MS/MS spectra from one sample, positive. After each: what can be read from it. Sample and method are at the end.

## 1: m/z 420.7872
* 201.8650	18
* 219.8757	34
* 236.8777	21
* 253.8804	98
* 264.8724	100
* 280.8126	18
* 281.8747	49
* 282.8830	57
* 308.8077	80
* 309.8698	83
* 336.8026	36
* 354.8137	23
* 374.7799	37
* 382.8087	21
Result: Reads as inorganic or metal-containing ion. RT 8.2 min.

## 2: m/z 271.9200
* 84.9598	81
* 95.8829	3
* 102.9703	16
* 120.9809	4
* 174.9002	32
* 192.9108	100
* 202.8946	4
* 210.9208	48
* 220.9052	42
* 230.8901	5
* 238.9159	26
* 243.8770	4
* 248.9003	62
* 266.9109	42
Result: Reads as inorganic or metal-containing ion. RT 8.8 min.

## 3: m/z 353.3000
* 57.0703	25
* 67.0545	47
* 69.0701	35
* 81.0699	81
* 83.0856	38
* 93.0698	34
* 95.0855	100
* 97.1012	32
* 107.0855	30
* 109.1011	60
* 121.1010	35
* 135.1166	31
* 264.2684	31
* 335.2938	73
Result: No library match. No formula scored well. Low-mass fragments fit 135.1166 C10H15+, 109.1011 C8H13+, 107.0855 C8H11+, 97.1012 C7H13+, 95.0855 C7H11+, 93.0698 C7H9+, 83.0856 C6H11+, 81.0699 C6H9+, 69.0701 C5H9+, 67.0545 C5H7+, 57.0703 C4H9+. RT 5.1 min.

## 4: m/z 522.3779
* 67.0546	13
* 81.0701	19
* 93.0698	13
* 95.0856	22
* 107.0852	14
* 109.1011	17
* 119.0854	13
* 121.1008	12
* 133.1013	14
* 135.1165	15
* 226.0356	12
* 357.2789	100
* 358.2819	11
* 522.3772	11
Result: Best ion formula, uncertain: C30H52NO6+. RT 4.7 min.
Annotated peaks: 522.3772 precursor | 357.2789 C24H37O2+ | 226.0356 C9H8NO6+ | 135.1165 C10H15+ | 133.1013 C10H13+ | 119.0854 C9H11+ | 109.1011 C8H13+ | 107.0852 C8H11+ | 95.0856 C7H11+ | 93.0698 C7H9+ | 81.0701 C6H9+ | 67.0546 C5H7+

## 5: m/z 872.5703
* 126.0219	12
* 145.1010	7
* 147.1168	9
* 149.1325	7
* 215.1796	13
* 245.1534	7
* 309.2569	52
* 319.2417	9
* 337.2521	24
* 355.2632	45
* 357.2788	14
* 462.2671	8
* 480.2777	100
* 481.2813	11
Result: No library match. No formula scored well. Low-mass fragments fit 149.1325 C11H17+, 147.1168 C11H15+, 145.1010 C11H13+. RT 4.9 min.

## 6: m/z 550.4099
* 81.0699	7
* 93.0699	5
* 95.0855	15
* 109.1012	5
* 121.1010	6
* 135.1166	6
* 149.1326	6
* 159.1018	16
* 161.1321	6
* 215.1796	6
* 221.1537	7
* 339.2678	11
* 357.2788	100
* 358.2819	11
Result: Best ion formula, uncertain: C32H56NO6+. This scan alone may not settle the call. RT 5.0 min.
Annotated peaks: 357.2788 C24H37O2+ | 221.1537 C14H21O2+ | 215.1796 C16H23+ | 161.1321 C12H17+ | 159.1018 C8H15O3+ | 149.1326 C11H17+ | 135.1166 C10H15+ | 109.1012 C8H13+ | 95.0855 C7H11+ | 93.0699 C7H9+ | 81.0699 C6H9+

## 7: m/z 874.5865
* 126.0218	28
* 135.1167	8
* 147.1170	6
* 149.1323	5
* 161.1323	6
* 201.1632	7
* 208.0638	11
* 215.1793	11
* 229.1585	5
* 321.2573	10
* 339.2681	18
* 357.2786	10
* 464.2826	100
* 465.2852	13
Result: C50H84NO9S+; most likely C50H83NO9S as [M+H]+. No structure assigned. Class: Steroids and steroid derivatives. RT 5.2 min.
Annotated peaks: 357.2786 C24H37O2+ | 339.2681 C24H35O+ | 321.2573 C24H33+ | 229.1585 C16H21O+ | 215.1793 C16H23+ | 208.0638 C7H14NO4S+ | 201.1632 C15H21+ | 161.1323 C12H17+ | 149.1323 C11H17+ | 147.1170 C11H15+ | 135.1167 C10H15+ | 126.0218 C2H8NO3S+
Chance of each structure for C50H83NO9S [M+H]+: CC(CCC(=O)OC1CCC2(C)C(CCC3C2CC(O)C2(C)C(C(C)CCC(=O)NCCS(=O)(=O)O)CCC32)C1)C1CCC2C3C(O)CC4CC(O)CCC4(C)C3CCC12C (22%) | CC(CCC(=O)OC1CCC2(C)C(CCC3C2CC(O)C2(C)C(C(C)CCC(=O)NCCS(=O)(=O)O)CCC32)C1)C1CCC2C3CCC4CC(O)CCC4(C)C3CC(O)C12C (in silico) (12%) | CC(CCC(=O)OC1CCC2(C)C(C1)CC(O)C1C2CCC2(C)C(C(C)CCC(=O)NCCS(=O)(=O)O)CCC12)C1CCC2C3C(O)CC4CC(O)CCC4(C)C3CCC12C (9%) | CC(CCC(=O)OC1CC2CC(O)CCC2(C)C2CCC3(C)C(C(C)CCC(=O)NCCS(=O)(=O)O)CCC3C12)C1CCC2C3C(O)CC4CC(O)CCC4(C)C3CCC12C (4%) | not listed (53%)

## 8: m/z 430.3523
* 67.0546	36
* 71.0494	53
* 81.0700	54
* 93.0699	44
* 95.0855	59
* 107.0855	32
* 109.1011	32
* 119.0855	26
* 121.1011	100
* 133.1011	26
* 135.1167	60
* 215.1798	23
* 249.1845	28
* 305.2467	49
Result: Best ion formula, uncertain: C24H48NO5+. This scan alone may not settle the call. RT 4.8 min.
Annotated peaks: 215.1798 C16H23+ | 135.1167 C10H15+ | 133.1011 C10H13+ | 119.0855 C9H11+ | 109.1011 C8H13+ | 107.0855 C8H11+ | 95.0855 C7H11+ | 93.0699 C7H9+ | 81.0700 C6H9+ | 71.0494 C4H7O+ | 67.0546 C5H7+

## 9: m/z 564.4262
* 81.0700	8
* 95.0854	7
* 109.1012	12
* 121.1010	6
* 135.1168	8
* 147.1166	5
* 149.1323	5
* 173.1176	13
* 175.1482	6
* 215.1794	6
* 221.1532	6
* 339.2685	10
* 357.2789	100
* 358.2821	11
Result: Best ion formula, uncertain: C33H58NO6+. This scan alone may not settle the call. RT 5.2 min.
Annotated peaks: 357.2789 C24H37O2+ | 221.1532 C14H21O2+ | 215.1794 C16H23+ | 175.1482 C13H19+ | 173.1176 C9H17O3+ | 149.1323 C11H17+ | 147.1166 C11H15+ | 135.1168 C10H15+ | 109.1012 C8H13+ | 95.0854 C7H11+ | 81.0700 C6H9+

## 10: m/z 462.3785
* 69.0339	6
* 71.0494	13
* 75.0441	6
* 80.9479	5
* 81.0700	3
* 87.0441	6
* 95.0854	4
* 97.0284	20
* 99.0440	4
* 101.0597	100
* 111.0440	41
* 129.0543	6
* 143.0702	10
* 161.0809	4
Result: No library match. Tentative formulas, best first: C25H52NO6+ 0.52. The first would be C25H48O6 as [M+NH4]+. Assuming C25H52NO6+: fragments: 161.0809 C7H13O4+, 143.0702 C7H11O3+, 129.0543 C6H9O3+, 111.0440 C6H7O2+, 101.0597 C5H9O2+, 97.0284 C5H5O2+, 87.0441 C4H7O2+, 75.0441 C3H7O2+, 71.0494 C4H7O+, 69.0339 C4H5O+. RT 5.5 min.

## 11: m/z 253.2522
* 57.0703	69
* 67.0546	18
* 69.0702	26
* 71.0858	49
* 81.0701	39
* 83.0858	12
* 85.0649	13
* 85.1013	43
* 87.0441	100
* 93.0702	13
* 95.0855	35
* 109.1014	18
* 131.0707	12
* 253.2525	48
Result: Ion formula C17H33O+; adduct and structure open. RT 5.0 min.
Annotated peaks: 253.2525 precursor | 109.1014 C8H13+ | 95.0855 C7H11+ | 93.0702 C7H9+ | 85.1013 C6H13+ | 85.0649 C5H9O+ | 83.0858 C6H11+ | 81.0701 C6H9+ | 71.0858 C5H11+ | 69.0702 C5H9+ | 67.0546 C5H7+ | 57.0703 C4H9+

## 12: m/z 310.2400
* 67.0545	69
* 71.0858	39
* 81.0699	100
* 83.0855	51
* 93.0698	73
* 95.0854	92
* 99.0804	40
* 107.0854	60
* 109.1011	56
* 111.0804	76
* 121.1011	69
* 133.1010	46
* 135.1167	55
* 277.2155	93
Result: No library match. No formula scored well. Low-mass fragments fit 109.1011 C8H13+, 107.0854 C8H11+, 95.0854 C7H11+, 93.0698 C7H9+, 83.0855 C6H11+, 81.0699 C6H9+, 71.0858 C5H11+, 67.0545 C5H7+. RT 5.1 min.

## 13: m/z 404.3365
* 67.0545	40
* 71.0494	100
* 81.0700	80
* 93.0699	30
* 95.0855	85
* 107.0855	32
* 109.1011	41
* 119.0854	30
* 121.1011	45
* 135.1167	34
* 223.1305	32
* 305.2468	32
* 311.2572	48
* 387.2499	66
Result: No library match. Tentative formulas, best first: C22H46NO5+ 0.51. The first would be C22H42O5 as [M+NH4]+. Assuming C22H46NO5+: main product ions: 311.2572 C19H35O3+, 305.2468 C20H33O2+, 135.1167 C10H15+, 119.0854 C9H11+, 109.1011 C8H13+, 107.0855 C8H11+, 95.0855 C7H11+, 93.0699 C7H9+, 81.0700 C6H9+, 71.0494 C4H7O+, 67.0545 C5H7+. RT 4.5 min.

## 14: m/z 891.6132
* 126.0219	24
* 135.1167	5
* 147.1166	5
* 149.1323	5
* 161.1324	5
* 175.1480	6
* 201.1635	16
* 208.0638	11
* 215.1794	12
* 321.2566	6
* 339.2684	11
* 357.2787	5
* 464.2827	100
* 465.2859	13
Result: C50H87N2O9S+; most likely C50H83NO9S as [M+NH4]+. No structure assigned. RT 5.1 min.
Annotated peaks: 357.2787 C24H37O2+ | 339.2684 C24H35O+ | 215.1794 C16H23+ | 208.0638 C7H14NO4S+ | 201.1635 C15H21+ | 175.1480 C13H19+ | 161.1324 C12H17+ | 149.1323 C11H17+ | 147.1166 C11H15+ | 135.1167 C10H15+ | 126.0219 C2H8NO3S+
Chance of each structure for C50H83NO9S [M+NH4]+: CC(CCC(=O)OC1CCC2(C)C(C1)CC(O)C1C2CCC2(C)C(C(C)CCC(=O)NCCS(=O)(=O)O)CCC12)C1CCC2C3C(O)CC4CC(O)CCC4(C)C3CCC12C (45%) | CC(CCC(=O)OC1CC2CC(O)CCC2(C)C2CCC3(C)C(C(C)CCC(=O)NCCS(=O)(=O)O)CCC3C12)C1CCC2C3C(O)CC4CC(O)CCC4(C)C3CCC12C (5%) | not listed (50%)

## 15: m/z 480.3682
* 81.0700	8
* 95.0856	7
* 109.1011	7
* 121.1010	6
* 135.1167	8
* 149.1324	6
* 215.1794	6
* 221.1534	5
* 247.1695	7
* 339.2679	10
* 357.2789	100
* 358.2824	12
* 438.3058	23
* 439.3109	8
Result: Best ion formula, uncertain: C28H50NO5+. Some main peaks are unassigned, so the spectrum may be mixed. RT 5.0 min.

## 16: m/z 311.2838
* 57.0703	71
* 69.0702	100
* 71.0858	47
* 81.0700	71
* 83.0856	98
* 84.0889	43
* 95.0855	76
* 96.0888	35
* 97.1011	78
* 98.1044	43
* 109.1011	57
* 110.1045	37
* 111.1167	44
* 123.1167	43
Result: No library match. No formula scored well. Low-mass fragments fit 111.1167 C8H15+, 109.1011 C8H13+, 97.1011 C7H13+, 95.0855 C7H11+, 83.0856 C6H11+, 81.0700 C6H9+, 71.0858 C5H11+, 69.0702 C5H9+, 57.0703 C4H9+. RT 4.6 min.

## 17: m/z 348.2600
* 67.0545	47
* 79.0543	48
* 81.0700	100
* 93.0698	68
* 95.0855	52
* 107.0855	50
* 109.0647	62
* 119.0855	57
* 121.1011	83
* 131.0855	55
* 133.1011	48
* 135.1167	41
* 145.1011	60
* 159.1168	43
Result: Best ion formula, uncertain: C22H35O3+. The selected precursor is its M+1 isotope peak. RT 4.9 min.

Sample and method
Source given for the study: environmental samples
MS platform: Q Exactive
Preparation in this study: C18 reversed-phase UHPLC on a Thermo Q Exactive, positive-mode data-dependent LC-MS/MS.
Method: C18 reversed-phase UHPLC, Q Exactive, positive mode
Title: EMP 500 Metabolomics
Keywords: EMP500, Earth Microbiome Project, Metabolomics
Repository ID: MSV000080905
